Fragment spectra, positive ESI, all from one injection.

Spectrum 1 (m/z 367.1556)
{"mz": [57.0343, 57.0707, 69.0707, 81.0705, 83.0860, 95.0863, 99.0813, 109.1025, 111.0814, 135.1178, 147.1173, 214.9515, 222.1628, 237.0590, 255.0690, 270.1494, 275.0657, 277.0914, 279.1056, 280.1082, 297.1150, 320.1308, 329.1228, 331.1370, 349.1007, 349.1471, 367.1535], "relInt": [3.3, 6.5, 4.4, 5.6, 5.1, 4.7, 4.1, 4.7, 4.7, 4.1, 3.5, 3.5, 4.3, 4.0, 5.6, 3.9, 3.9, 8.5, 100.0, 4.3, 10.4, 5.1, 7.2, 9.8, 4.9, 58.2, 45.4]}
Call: Precursor loses H2O to 349.1471. By mass alone: 83.0860 C6H11+, 81.0705 C6H9+, 57.0707 C4H9+. No confident formula. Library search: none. tR 775 s.

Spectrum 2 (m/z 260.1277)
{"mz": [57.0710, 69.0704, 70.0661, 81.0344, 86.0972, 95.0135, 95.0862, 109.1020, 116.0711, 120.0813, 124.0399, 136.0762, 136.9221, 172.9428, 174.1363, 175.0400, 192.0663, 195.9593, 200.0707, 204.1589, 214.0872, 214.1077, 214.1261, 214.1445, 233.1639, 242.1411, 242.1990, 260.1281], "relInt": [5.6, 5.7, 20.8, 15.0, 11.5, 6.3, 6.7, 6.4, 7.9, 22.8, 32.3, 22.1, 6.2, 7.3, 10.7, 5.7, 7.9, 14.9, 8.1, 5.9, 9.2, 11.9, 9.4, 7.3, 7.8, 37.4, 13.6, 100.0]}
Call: Ion C15H18NO3+, likely [M+H]+ of C15H17NO3; structure open. tR 775 s.
Assigned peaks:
- 57.0710 C4H9+
- 69.0704 C5H9+
- 70.0661 C4H8N+
- 81.0344 C5H5O+
- 86.0972 C5H12N+
- 95.0135 C5H3O2+
- 95.0862 C7H11+
- 109.1020 C8H13+
- 116.0711 C5H10NO2+
- 120.0813 C8H10N+
- 124.0399 C6H6NO2+
- 136.0762 C8H10NO+
- 175.0400 C10H7O3+ loss of C5H11N
- 192.0663 C10H10NO3+ loss of C5H8
- 200.0707 C12H10NO2+ loss of C3H8O
- 214.0872 C13H12NO2+ loss of C2H6O
- 260.1281 C15H18NO3+ precursor
Candidates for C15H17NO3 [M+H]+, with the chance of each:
- N-cyclopentyl-N-(furan-2-ylmethyl)furan-2-carboxamide, O=C(c1ccco1)N(Cc1ccco1)C1CCCC1 (0.16)
- 2-[[(2E,4E)-hexa-2,4-dienoyl]amino]-3-phenylpropanoic acid, CC=CC=CC(=O)NC(Cc1ccccc1)C(=O)O (0.07)
- not listed (0.77)

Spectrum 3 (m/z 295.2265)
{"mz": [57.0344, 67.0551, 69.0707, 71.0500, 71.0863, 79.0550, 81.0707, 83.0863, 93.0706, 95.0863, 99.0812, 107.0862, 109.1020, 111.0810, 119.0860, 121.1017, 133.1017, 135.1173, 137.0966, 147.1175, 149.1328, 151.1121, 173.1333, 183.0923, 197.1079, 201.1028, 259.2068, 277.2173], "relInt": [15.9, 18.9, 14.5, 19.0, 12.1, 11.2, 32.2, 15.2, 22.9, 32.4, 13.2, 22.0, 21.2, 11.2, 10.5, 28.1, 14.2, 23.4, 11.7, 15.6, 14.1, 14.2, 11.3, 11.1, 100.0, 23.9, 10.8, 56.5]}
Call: Precursor loses H2O to 277.2173, 2 H2O to 259.2068. By mass alone: 151.1121 C10H15O+, 149.1328 C11H17+, 147.1175 C11H15+, 137.0966 C9H13O+, 135.1173 C10H15+, 133.1017 C10H13+, 121.1017 C9H13+, 119.0860 C9H11+, 111.0810 C7H11O+, 109.1020 C8H13+, 107.0862 C8H11+, 99.0812 C6H11O+, 95.0863 C7H11+, 93.0706 C7H9+, 83.0863 C6H11+, 81.0707 C6H9+, 79.0550 C6H7+, 71.0863 C5H11+, 71.0500 C4H7O+, 69.0707 C5H9+, 67.0551 C5H7+, 57.0344 C3H5O+. No confident formula. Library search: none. tR 776 s.

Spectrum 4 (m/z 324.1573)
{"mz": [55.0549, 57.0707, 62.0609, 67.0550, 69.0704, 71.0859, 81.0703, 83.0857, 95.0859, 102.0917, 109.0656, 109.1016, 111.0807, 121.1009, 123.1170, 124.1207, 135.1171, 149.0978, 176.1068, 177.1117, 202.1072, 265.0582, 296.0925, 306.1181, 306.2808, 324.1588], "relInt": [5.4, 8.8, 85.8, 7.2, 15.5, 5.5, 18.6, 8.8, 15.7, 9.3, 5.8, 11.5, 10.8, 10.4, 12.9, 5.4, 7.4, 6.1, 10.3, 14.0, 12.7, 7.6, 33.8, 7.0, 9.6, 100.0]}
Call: Ion formula probably C18H23NNaO3+. This ion alone may not settle the call. tR 776 s.
Assigned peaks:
- 55.0549 C4H7+
- 57.0707 C4H9+
- 62.0609 C2H8NO+
- 67.0550 C5H7+
- 69.0704 C5H9+
- 71.0859 C5H11+
- 81.0703 C6H9+
- 83.0857 C6H11+
- 95.0859 C7H11+
- 102.0917 C5H12NO+
- 109.0656 C7H9O+
- 109.1016 C8H13+
- 111.0807 C7H11O+
- 121.1009 C9H13+
- 123.1170 C9H15+
- 135.1171 C10H15+
- 149.0978 C10H13O+
- 324.1588 C18H23NNaO3+ precursor

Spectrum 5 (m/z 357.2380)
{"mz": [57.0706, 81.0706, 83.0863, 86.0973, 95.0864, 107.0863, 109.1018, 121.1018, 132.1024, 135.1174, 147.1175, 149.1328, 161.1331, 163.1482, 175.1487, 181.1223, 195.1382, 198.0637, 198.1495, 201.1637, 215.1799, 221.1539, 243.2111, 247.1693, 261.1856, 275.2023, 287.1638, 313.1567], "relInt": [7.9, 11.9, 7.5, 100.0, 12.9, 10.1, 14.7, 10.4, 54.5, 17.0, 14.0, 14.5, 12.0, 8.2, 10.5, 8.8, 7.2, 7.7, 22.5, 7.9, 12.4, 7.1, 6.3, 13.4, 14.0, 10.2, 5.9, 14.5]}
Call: Candidate ion formulas, none certain: C18H33N2O5+ (84% of fragment height). The first would be C18H32N2O5 as [M+H]+. Assuming C18H33N2O5+: main product ions: 261.1856 C17H25O2+, 221.1539 C14H21O2+, 215.1799 C16H23+, 198.1495 C11H20NO2+, 195.1382 C12H19O2+, 181.1223 C11H17O2+, 175.1487 C13H19+, 163.1482 C12H19+, 161.1331 C12H17+, 149.1328 C11H17+, 147.1175 C11H15+, 135.1174 C10H15+, 132.1024 C6H14NO2+, 121.1018 C9H13+, 109.1018 C8H13+, 107.0863 C8H11+, 95.0864 C7H11+, 86.0973 C5H12N+, 83.0863 C6H11+, 81.0706 C6H9+, 57.0706 C4H9+. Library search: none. tR 777 s.

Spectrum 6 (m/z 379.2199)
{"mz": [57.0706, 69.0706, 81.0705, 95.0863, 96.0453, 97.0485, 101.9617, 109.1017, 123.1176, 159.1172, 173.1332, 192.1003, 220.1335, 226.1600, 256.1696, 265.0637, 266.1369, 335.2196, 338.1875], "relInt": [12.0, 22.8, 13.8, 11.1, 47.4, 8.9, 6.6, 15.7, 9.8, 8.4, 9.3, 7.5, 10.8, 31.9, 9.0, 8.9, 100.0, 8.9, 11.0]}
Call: By mass alone: 173.1332 C13H17+, 159.1172 C12H15+, 123.1176 C9H15+, 109.1017 C8H13+, 96.0453 C5H6NO+, 95.0863 C7H11+, 81.0705 C6H9+, 69.0706 C5H9+, 57.0706 C4H9+. No confident formula. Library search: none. tR 777 s.

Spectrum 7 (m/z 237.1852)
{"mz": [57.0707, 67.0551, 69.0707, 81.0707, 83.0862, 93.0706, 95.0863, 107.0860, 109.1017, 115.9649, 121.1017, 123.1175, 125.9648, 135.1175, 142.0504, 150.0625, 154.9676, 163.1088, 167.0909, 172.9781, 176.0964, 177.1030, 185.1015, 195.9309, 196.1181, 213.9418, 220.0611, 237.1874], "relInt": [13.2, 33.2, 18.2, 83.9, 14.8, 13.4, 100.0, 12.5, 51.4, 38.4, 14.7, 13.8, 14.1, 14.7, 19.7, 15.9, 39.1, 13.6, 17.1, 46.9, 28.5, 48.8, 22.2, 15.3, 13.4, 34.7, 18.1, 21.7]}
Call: Composition C15H25O2+; not identified further. tR 778 s.

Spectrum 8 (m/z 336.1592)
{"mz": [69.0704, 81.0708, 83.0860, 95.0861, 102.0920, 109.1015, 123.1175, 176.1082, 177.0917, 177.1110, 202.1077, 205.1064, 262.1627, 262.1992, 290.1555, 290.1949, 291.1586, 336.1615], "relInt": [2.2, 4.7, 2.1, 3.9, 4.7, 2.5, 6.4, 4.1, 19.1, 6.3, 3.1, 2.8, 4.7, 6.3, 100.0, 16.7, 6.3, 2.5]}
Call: Ion formula probably C21H22NO3+. tR 778 s.
Assigned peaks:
- 81.0708 C6H9+
- 102.0920 C5H12NO+
- 123.1175 C9H15+
- 176.1082 C11H14NO+
- 177.0917 C11H13O2+
- 290.1555 C20H20NO+ loss of CH2O2
- 336.1615 C21H22NO3+ precursor

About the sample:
Source given for the study: cereal vinegar sediment (food)
Instrument: Q Exactive HF-X
Sample: material: cereal vinegar sediment; method: positive mode, HSS T3, Q Exactive HF-X; extract: 80% methanol
Project: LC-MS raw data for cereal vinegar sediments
